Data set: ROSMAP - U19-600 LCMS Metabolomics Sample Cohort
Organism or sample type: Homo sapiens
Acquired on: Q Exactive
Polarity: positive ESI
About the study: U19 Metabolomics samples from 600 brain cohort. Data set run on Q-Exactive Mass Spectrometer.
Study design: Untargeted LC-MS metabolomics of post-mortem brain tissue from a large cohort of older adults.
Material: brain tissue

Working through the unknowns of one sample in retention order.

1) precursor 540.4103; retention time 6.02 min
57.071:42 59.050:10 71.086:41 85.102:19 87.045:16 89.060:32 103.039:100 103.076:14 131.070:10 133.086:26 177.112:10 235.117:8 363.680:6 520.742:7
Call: Tentatively CCCCCCCCCCCCCOCCOCCOCCOCCOCCOCCOCC(=O)O or a related isomer (C27H54O9, [M+NH4]+). Estimated probability 0.65.
Peak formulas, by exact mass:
  m/z 57.071 C4H9+
  m/z 59.050 C3H7O+
  m/z 71.086 C5H11+
  m/z 85.102 C6H13+
  m/z 87.045 C4H7O2+
  m/z 89.060 C4H9O2+
  m/z 103.039 C4H7O3+
  m/z 103.076 C5H11O2+
  m/z 131.070 C6H11O3+
  m/z 133.086 C6H13O3+
  m/z 177.112 C8H17O4+
Structure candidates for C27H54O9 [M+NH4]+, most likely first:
  65% CCCCCCCCCCCCCOCCOCCOCCOCCOCCOCCOCC(=O)O
  35% something else

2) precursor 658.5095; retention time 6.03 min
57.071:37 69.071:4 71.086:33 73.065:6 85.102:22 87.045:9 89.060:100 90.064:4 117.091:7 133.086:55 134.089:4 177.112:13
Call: Tentatively C13-Alcohol-10-ethoxylate, CCCCCCCCCCCCCOCCOCCOCCOCCOCCOCCOCCOCCOCCOCCO or a related isomer (C33H68O11, [M+NH4]+). Likely class: Organooxygen compounds. Estimated probability 0.52.
Peak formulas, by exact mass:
  m/z 57.071 C4H9+
  m/z 69.071 C5H9+
  m/z 71.086 C5H11+
  m/z 73.065 C4H9O+
  m/z 85.102 C6H13+
  m/z 87.045 C4H7O2+
  m/z 89.060 C4H9O2+
  m/z 117.091 C6H13O2+
  m/z 133.086 C6H13O3+
  m/z 177.112 C8H17O4+
Structure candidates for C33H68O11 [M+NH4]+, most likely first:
  38% C13-Alcohol-10-ethoxylate, CCCCCCCCCCCCCOCCOCCOCCOCCOCCOCCOCCOCCOCCOCCO
  4% CC(C)CCCCCCCCCCOCCOCCOCCOCCOCCOCCOCCOCCOCCOCCO
  58% something else

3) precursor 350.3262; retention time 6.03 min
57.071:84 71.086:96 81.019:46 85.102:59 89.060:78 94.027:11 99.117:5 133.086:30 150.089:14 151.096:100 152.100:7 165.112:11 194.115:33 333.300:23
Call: Tentatively 2-[2-(2-tridecoxyethoxy)ethoxy]ethanol, CCCCCCCCCCCCCOCCOCCOCCO or a related isomer (C19H40O4, [M+NH4]+). Estimated probability 0.56.
Peak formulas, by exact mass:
  m/z 57.071 C4H9+
  m/z 71.086 C5H11+
  m/z 81.019 CH5O4+
  m/z 85.102 C6H13+
  m/z 99.117 C7H15+
  m/z 151.096 C6H15O4+
  m/z 165.112 C7H17O4+
  m/z 333.300 C19H41O4+ (NH3 lost)
Structure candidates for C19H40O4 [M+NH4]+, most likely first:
  56% 2-[2-(2-tridecoxyethoxy)ethoxy]ethanol, CCCCCCCCCCCCCOCCOCCOCCO
  7% 2-[2-[2-(11-methyldodecoxy)ethoxy]ethoxy]ethanol, CC(C)CCCCCCCCCCOCCOCCOCCO
  37% something else

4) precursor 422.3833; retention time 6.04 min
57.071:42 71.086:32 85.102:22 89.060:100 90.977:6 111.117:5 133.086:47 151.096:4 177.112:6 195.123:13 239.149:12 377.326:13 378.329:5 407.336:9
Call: Tentatively 2-[2-[2-(2-pentadecoxyethoxy)ethoxy]ethoxy]ethanol, CCCCCCCCCCCCCCCOCCOCCOCCOCCO or a related isomer (C23H48O5, [M+NH4]+). Likely class: Organooxygen compounds. Estimated probability 0.57.
Peak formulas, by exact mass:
  m/z 57.071 C4H9+
  m/z 71.086 C5H11+
  m/z 85.102 C6H13+
  m/z 111.117 C8H15+
  m/z 151.096 C6H15O4+
  m/z 195.123 C8H19O5+
  m/z 377.326 C21H45O5+ (C2H7N lost)
Structure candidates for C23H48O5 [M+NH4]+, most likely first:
  57% 2-[2-[2-(2-pentadecoxyethoxy)ethoxy]ethoxy]ethanol, CCCCCCCCCCCCCCCOCCOCCOCCOCCO
  43% something else

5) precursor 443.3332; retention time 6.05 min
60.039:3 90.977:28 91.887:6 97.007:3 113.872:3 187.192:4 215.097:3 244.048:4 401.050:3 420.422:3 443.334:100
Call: Ion formula probably C23H48NaO6+. This ion alone may not settle the call.

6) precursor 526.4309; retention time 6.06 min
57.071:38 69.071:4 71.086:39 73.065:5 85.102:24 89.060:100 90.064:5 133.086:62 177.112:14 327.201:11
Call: Tentatively CCCCCCCCCCCCCOCCOCCOCCOCCOCCOCCOCCO or a related isomer (C27H56O8, [M+NH4]+). Likely class: Organooxygen compounds. Estimated probability 0.69.
Peak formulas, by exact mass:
  m/z 57.071 C4H9+
  m/z 69.071 C5H9+
  m/z 71.086 C5H11+
  m/z 73.065 C4H9O+
  m/z 85.102 C6H13+
  m/z 327.201 C14H31O8+
Structure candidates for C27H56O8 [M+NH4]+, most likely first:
  69% CCCCCCCCCCCCCOCCOCCOCCOCCOCCOCCOCCO
  4% CC(C)CCCCCCCCCCOCCOCCOCCOCCOCCOCCOCCO
  27% something else

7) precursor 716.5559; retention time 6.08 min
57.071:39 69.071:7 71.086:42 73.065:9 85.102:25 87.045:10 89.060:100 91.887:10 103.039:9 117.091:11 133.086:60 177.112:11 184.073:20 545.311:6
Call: Fragments with one fitting formula: 133.086 C6H13O3+, 117.091 C6H13O2+, 103.039 C4H7O3+, 89.060 C4H9O2+, 87.045 C4H7O2+, 85.102 C6H13+. Commonly read as 133.086 (polyethylene glycol unit), 89.060 (polyethylene glycol unit), though other structures fit. Formula: undetermined. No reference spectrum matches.

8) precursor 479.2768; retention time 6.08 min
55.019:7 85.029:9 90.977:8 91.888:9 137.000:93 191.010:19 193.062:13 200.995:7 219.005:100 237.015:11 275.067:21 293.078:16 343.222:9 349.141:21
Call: Ion formula probably C25H44KO6+. This ion alone may not settle the call. Estimated probability 0.52.
Peak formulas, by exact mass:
  m/z 55.019 C3H3O+
  m/z 85.029 C4H5O2+
  m/z 137.000 C5H6KO2+
  m/z 191.010 C8H8KO3+
  m/z 193.062 C9H14KO2+
  m/z 200.995 C9H6KO3+
  m/z 219.005 C9H8KO4+
  m/z 237.015 C9H10KO5+
  m/z 349.141 C17H26KO5+

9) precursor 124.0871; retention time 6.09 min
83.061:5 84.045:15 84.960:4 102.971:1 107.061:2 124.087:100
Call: Ion formula probably C6H10N3+.

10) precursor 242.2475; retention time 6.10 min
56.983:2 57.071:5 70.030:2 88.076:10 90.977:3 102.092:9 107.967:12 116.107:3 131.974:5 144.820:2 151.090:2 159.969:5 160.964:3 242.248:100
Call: The ion is C15H32NO+. This scan alone may not settle the call.

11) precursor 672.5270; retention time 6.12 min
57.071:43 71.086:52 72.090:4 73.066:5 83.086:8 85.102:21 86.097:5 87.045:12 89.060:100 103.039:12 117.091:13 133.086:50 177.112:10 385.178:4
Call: Tentatively CCCCCCCCCCCCCCOCCOCCOCCOCCOCCOCCOCCOCCOCCOCCO or a related isomer (C34H70O11, [M+NH4]+). Estimated probability 0.59.
Peak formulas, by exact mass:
  m/z 57.071 C4H9+
  m/z 71.086 C5H11+
  m/z 73.066 C4H9O+
  m/z 83.086 C6H11+
  m/z 85.102 C6H13+
  m/z 87.045 C4H7O2+
  m/z 89.060 C4H9O2+
  m/z 103.039 C4H7O3+
  m/z 117.091 C6H13O2+
  m/z 133.086 C6H13O3+
  m/z 177.112 C8H17O4+
Structure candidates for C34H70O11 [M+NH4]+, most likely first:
  59% CCCCCCCCCCCCCCOCCOCCOCCOCCOCCOCCOCCOCCOCCOCCO
  41% something else

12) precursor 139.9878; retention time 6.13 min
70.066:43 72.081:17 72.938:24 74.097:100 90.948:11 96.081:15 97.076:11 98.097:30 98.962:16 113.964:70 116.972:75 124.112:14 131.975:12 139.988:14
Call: Reads as inorganic or metal-containing ion. This scan alone may not settle the call. Estimated probability 0.78.

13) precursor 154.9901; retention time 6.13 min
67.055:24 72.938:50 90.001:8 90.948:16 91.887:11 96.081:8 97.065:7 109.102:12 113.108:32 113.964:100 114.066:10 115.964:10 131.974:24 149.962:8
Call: Probably not a sample metabolite as such: iron adduct ion, FeC4H7N2O+. Estimated probability 0.94.

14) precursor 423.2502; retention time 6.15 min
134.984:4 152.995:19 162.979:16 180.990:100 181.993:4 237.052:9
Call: Tentatively dibutyl 2-dibutoxyphosphorylbutanedioate, CCCCOC(=O)CC(C(=O)OCCCC)P(=O)(OCCCC)OCCCC (C20H39O7P, [M+H]+). Likely class: Organic phosphonic acids and derivatives. Estimated probability 0.63.
Peak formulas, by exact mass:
  m/z 134.984 C3H4O4P+
  m/z 152.995 C3H6O5P+
  m/z 162.979 C4H4O5P+
  m/z 180.990 C4H6O6P+
  m/z 237.052 C8H14O6P+
Structure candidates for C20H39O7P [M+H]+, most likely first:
  63% dibutyl 2-dibutoxyphosphorylbutanedioate, CCCCOC(=O)CC(C(=O)OCCCC)P(=O)(OCCCC)OCCCC
  37% something else

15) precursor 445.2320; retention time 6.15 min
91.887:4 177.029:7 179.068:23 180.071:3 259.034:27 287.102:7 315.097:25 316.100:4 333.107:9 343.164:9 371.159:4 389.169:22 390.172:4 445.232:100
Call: Tentatively dibutyl 2-dibutoxyphosphorylbutanedioate, CCCCOC(=O)CC(C(=O)OCCCC)P(=O)(OCCCC)OCCCC (C20H39O7P, [M+Na]+). Likely class: Organic phosphonic acids and derivatives. Estimated probability 0.52.
Peak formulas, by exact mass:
  m/z 177.029 C4H11NaO4P+
  m/z 179.068 C8H12NaO3+
  m/z 259.034 C8H13NaO6P+
  m/z 287.102 C11H21NaO5P+
  m/z 315.097 C12H21NaO6P+
  m/z 333.107 C12H23NaO7P+
  m/z 343.164 C15H29NaO5P+
  m/z 371.159 C16H29NaO6P+ (C4H10O lost)
  m/z 445.232 C20H39NaO7P+ (precursor)
Structure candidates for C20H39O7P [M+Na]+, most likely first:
  52% dibutyl 2-dibutoxyphosphorylbutanedioate, CCCCOC(=O)CC(C(=O)OCCCC)P(=O)(OCCCC)OCCCC
  6% CC(C)COC(=O)CC(C(=O)OCC(C)C)P(=O)(OCC(C)C)OCC(C)C (in silico)
  42% something else

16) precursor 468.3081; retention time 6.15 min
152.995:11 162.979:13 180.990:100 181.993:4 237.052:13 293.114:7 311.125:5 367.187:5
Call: C22H47NO7P+; most likely C22H43O7P as [M+NH4]+. No structure assigned. Estimated probability 0.74.
Peak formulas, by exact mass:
  m/z 152.995 C3H6O5P+
  m/z 162.979 C4H4O5P+
  m/z 180.990 C4H6O6P+
  m/z 237.052 C8H14O6P+
  m/z 311.125 C12H24O7P+

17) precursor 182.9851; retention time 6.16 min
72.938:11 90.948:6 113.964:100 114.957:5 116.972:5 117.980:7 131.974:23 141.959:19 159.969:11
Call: Reads as inorganic or metal-containing ion. Estimated probability 0.80.

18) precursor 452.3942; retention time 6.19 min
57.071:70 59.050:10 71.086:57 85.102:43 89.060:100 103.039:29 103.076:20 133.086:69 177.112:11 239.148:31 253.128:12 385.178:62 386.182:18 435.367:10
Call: Tentatively CCCCCCCCCCCCCCOCCOCCOCCOCCOCCO or a related isomer (C24H50O6, [M+NH4]+). Likely class: Organooxygen compounds. Estimated probability 0.57.
Peak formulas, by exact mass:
  m/z 57.071 C4H9+
  m/z 59.050 C3H7O+
  m/z 71.086 C5H11+
  m/z 85.102 C6H13+
  m/z 103.039 C4H7O3+
  m/z 103.076 C5H11O2+
  m/z 239.148 C10H23O6+
Structure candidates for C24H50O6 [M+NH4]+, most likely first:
  57% CCCCCCCCCCCCCCOCCOCCOCCOCCOCCO
  43% something else

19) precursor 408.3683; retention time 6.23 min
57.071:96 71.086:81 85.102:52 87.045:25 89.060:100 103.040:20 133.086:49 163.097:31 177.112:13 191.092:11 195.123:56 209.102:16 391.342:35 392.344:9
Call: Tentatively 2-[2-[2-(2-tetradecoxyethoxy)ethoxy]ethoxy]ethanol, CCCCCCCCCCCCCCOCCOCCOCCOCCO or a related isomer (C22H46O5, [M+NH4]+). Likely class: Organooxygen compounds. Estimated probability 0.52.
Peak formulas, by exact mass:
  m/z 57.071 C4H9+
  m/z 71.086 C5H11+
  m/z 85.102 C6H13+
  m/z 87.045 C4H7O2+
  m/z 103.040 C4H7O3+
  m/z 163.097 C7H15O4+
  m/z 195.123 C8H19O5+
  m/z 391.342 C22H47O5+ (NH3 lost)
Structure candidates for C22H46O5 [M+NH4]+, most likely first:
  20% 2-[2-[2-(2-tetradecoxyethoxy)ethoxy]ethoxy]ethanol, CCCCCCCCCCCCCCOCCOCCOCCOCCO
  80% something else

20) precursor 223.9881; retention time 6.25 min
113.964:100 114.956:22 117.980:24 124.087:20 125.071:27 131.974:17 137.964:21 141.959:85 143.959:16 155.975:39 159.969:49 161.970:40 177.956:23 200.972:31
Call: Reads as inorganic or metal-containing ion. Estimated probability 0.80.

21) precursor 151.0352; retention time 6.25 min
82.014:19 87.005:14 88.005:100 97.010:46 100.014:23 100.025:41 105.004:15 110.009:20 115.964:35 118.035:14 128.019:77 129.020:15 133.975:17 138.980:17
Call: Probably not a sample metabolite as such: magnesium adduct ion, MgC5H7N2O2+. This scan alone may not settle the call. Estimated probability 0.73.

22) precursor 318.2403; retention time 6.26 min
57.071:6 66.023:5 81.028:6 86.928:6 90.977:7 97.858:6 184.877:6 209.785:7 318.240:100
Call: The ion is C18H33NNaO2+. This ion alone may not settle the call.

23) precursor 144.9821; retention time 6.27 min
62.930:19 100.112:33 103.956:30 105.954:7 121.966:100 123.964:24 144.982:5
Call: Reads as inorganic or metal-containing ion. Estimated probability 0.80.

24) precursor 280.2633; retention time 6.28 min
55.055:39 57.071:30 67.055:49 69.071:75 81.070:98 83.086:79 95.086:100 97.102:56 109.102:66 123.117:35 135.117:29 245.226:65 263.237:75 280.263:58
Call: Tentatively the lipid FA 18:2 amide (C18H33NO, [M+H]+). Estimated probability 0.66.
Peak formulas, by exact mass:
  m/z 55.055 C4H7+
  m/z 57.071 C4H9+
  m/z 67.055 C5H7+
  m/z 69.071 C5H9+
  m/z 81.070 C6H9+
  m/z 83.086 C6H11+
  m/z 95.086 C7H11+
  m/z 97.102 C7H13+
  m/z 109.102 C8H13+
  m/z 123.117 C9H15+
  m/z 135.117 C10H15+
  m/z 245.226 C18H29+ (H2O + NH3 lost)
  m/z 263.237 C18H31O+ (NH3 lost)
  m/z 280.263 C18H34NO+ (precursor)

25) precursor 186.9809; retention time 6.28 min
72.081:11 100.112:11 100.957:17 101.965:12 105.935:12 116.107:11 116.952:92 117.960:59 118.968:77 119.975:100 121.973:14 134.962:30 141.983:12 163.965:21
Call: Reads as inorganic or metal-containing ion. Estimated probability 0.80.

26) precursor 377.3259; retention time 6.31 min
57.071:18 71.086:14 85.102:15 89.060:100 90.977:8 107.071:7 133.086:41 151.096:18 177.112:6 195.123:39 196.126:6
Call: Tentatively 2-[2-[2-(2-tridecoxyethoxy)ethoxy]ethoxy]ethanol, CCCCCCCCCCCCCOCCOCCOCCOCCO or a related isomer (C21H44O5, [M+H]+). Likely class: Organooxygen compounds. Estimated probability 0.58.
Peak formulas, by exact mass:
  m/z 57.071 C4H9+
  m/z 71.086 C5H11+
  m/z 85.102 C6H13+
  m/z 107.071 C4H11O3+
  m/z 151.096 C6H15O4+
  m/z 195.123 C8H19O5+
Structure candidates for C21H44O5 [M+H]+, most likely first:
  58% 2-[2-[2-(2-tridecoxyethoxy)ethoxy]ethoxy]ethanol, CCCCCCCCCCCCCOCCOCCOCCOCCO
  42% something else

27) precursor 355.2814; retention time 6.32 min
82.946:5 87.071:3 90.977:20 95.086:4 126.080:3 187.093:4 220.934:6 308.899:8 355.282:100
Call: The ion is C19H40NaO4+. This ion alone may not settle the call.

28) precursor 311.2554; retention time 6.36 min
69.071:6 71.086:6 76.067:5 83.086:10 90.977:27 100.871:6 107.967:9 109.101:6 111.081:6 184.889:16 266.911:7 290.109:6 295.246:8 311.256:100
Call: The ion is C17H36NaO3+. This ion alone may not settle the call.

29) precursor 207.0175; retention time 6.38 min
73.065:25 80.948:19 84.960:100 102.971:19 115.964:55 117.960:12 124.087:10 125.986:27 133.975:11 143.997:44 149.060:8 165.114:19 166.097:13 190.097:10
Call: Reads as inorganic or metal-containing ion. Estimated probability 0.80.
